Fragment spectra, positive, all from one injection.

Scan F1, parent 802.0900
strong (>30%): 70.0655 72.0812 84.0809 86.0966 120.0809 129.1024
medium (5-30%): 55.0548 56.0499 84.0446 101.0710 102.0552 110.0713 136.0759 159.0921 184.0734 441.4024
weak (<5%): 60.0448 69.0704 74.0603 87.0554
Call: Fragments with one fitting formula: 159.0921 C10H11N2+, 136.0759 C8H10NO+, 129.1024 C6H13N2O+, 120.0809 C8H10N+, 110.0713 C5H8N3+, 102.0552 C4H8NO2+, 101.0710 C4H9N2O+, 86.0966 C5H12N+, 84.0809 C5H10N+, 84.0446 C4H6NO+, 72.0812 C4H10N+, 70.0655 C4H8N+, 56.0499 C3H6N+, 55.0548 C4H7+. It comes off at 4.7 min.

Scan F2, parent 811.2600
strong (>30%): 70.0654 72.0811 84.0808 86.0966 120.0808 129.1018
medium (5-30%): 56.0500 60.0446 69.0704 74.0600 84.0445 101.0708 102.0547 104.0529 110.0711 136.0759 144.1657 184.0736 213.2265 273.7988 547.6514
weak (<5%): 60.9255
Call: Fragments with one fitting formula: 136.0759 C8H10NO+, 120.0808 C8H10N+, 110.0711 C5H8N3+, 102.0547 C4H8NO2+, 101.0708 C4H9N2O+, 86.0966 C5H12N+, 84.0808 C5H10N+, 84.0445 C4H6NO+, 74.0600 C3H8NO+, 72.0811 C4H10N+, 70.0654 C4H8N+, 69.0704 C5H9+, 60.0446 C2H6NO+, 56.0500 C3H6N+. It comes off at 4.8 min.

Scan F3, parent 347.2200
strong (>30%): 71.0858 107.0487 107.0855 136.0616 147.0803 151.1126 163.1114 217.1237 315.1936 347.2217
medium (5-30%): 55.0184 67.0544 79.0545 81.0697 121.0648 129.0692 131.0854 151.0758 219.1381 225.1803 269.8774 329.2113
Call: Ion formula probably C21H31O4+. A better scan would help confirm this. Estimated probability 0.63. It comes off at 4.8 min.
Assigned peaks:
- 347.2217: C21H31O4+ precursor
- 329.2113: C21H29O3+ (H2O lost)
- 219.1381: C14H19O2+ (C7H12O2 lost)
- 163.1114: C11H15O+ (C10H16O3 lost)
- 151.1126: C10H15O+ (C11H16O3 lost)
- 151.0758: C9H11O2+ (C12H20O2 lost)
- 147.0803: C10H11O+
- 131.0854: C10H11+
- 129.0692: C10H9+
- 121.0648: C8H9O+
- 107.0855: C8H11+
- 107.0487: C7H7O+
- 81.0697: C6H9+
- 79.0545: C6H7+
- 71.0858: C5H11+
- 67.0544: C5H7+
- 55.0184: C3H3O+

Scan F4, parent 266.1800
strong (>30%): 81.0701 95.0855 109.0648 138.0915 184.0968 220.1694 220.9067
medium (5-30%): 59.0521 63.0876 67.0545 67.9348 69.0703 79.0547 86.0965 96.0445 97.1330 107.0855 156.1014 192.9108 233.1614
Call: Fragments with one fitting formula: 86.0965 C5H12N+. It comes off at 5.2 min.

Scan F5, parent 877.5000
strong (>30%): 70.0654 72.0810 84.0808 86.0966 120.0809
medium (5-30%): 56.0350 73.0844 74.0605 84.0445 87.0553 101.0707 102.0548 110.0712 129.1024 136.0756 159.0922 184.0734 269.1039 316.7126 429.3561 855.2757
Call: Fragments with one fitting formula: 159.0922 C10H11N2+, 136.0756 C8H10NO+, 129.1024 C6H13N2O+, 120.0809 C8H10N+, 110.0712 C5H8N3+, 102.0548 C4H8NO2+, 101.0707 C4H9N2O+, 87.0553 C3H7N2O+, 86.0966 C5H12N+, 84.0808 C5H10N+, 84.0445 C4H6NO+, 74.0605 C3H8NO+, 72.0810 C4H10N+, 70.0654 C4H8N+. It comes off at 5.5 min.

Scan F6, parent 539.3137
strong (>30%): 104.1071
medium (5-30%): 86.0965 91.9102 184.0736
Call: Candidate ion formulas, none certain: C28H47N2O6S+, score 0.09. Fragments with one fitting formula: 104.1071 C5H14NO+, 86.0965 C5H12N+. It comes off at 6.0 min.

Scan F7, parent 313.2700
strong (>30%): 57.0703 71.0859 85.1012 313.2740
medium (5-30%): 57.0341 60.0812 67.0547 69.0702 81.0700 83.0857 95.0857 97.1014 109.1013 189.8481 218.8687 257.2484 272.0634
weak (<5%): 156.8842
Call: Fragments with one fitting formula: 109.1013 C8H13+, 97.1014 C7H13+, 95.0857 C7H11+, 85.1012 C6H13+, 83.0857 C6H11+, 81.0700 C6H9+, 71.0859 C5H11+, 69.0702 C5H9+, 67.0547 C5H7+, 60.0812 C3H10N+, 57.0703 C4H9+, 57.0341 C3H5O+. It comes off at 8.3 min.

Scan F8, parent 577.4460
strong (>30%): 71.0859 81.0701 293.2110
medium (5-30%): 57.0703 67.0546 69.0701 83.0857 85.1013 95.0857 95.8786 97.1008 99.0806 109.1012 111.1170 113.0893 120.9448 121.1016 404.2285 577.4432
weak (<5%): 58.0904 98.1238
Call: Ion formula probably C35H61O6+. Estimated probability 0.81. It comes off at 9.2 min.
Assigned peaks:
- 577.4432: C35H61O6+ precursor
- 293.2110: C18H29O3+
- 121.1016: C9H13+
- 111.1170: C8H15+
- 109.1012: C8H13+
- 99.0806: C6H11O+
- 97.1008: C7H13+
- 95.0857: C7H11+
- 85.1013: C6H13+
- 83.0857: C6H11+
- 81.0701: C6H9+
- 71.0859: C5H11+
- 69.0701: C5H9+
- 67.0546: C5H7+
- 57.0703: C4H9+

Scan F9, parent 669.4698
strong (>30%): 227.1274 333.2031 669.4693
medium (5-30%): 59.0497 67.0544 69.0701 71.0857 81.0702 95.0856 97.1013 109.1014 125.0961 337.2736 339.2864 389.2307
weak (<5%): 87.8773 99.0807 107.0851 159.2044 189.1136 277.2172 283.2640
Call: Ion formula probably C39H66NaO7+. The call may need more than this one scan. Estimated probability 0.50. It comes off at 9.3 min.
Assigned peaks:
- 669.4693: C39H66NaO7+ precursor
- 339.2864: C19H40NaO3+
- 337.2736: C21H37O3+
- 333.2031: C18H30NaO4+
- 283.2640: C18H35O2+
- 277.2172: C18H29O2+
- 227.1274: C12H19O4+
- 125.0961: C8H13O+
- 109.1014: C8H13+
- 107.0851: C8H11+
- 99.0807: C6H11O+
- 97.1013: C7H13+
- 95.0856: C7H11+
- 81.0702: C6H9+
- 71.0857: C5H11+
- 69.0701: C5H9+
- 67.0544: C5H7+
- 59.0497: C3H7O+

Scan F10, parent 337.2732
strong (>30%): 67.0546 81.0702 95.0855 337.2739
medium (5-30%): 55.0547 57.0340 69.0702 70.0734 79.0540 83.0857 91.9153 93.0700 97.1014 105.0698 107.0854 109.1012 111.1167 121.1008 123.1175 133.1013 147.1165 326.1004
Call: Tentatively the lipid MG 18:2 (C21H38O4, [M+H-H2O]+). Estimated probability 0.69. It comes off at 10.9 min.
Assigned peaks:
- 337.2739: C21H37O3+ precursor
- 147.1165: C11H15+ (C10H22O3 lost)
- 133.1013: C10H13+
- 123.1175: C9H15+
- 121.1008: C9H13+
- 111.1167: C8H15+
- 109.1012: C8H13+
- 107.0854: C8H11+
- 105.0698: C8H9+
- 97.1014: C7H13+
- 95.0855: C7H11+
- 93.0700: C7H9+
- 83.0857: C6H11+
- 81.0702: C6H9+
- 79.0540: C6H7+
- 69.0702: C5H9+
- 67.0546: C5H7+
- 57.0340: C3H5O+
- 55.0547: C4H7+

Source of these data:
Organism: Mus musculus
Instrument: Q Exactive
Preparation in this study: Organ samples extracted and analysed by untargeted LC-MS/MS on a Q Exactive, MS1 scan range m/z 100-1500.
Material: thymus
Sex: female
Project: ABX 3D Mouse Plates 22-28
Tags: 3DMouse
